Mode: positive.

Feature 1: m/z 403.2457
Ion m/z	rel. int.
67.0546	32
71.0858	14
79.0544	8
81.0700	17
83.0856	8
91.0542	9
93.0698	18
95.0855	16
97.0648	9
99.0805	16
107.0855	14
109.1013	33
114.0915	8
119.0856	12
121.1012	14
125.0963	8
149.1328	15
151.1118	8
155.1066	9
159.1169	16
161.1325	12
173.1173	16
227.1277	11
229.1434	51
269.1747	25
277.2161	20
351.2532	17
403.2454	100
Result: Ion C22H36NaO5+, likely [M+Na]+ of C22H36O5; structure open. Elutes at 275 s.
Peak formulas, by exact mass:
67.0546 = C5H7+
71.0858 = C5H11+
79.0544 = C6H7+
81.0700 = C6H9+
83.0856 = C6H11+
91.0542 = C7H7+
93.0698 = C7H9+
95.0855 = C7H11+
97.0648 = C6H9O+
99.0805 = C6H11O+
107.0855 = C8H11+
109.1013 = C8H13+
119.0856 = C9H11+
121.1012 = C9H13+
125.0963 = C8H13O+
149.1328 = C11H17+
151.1118 = C10H15O+
155.1066 = C9H15O2+
159.1169 = C12H15+
161.1325 = C12H17+
173.1173 = C9H17O3+
227.1277 = C12H19O4+
229.1434 = C12H21O4+
269.1747 = C15H25O4+
277.2161 = C18H29O2+
351.2532 = C21H35O4+ (CHNaO lost)
403.2454 = C22H36NaO5+ (precursor)
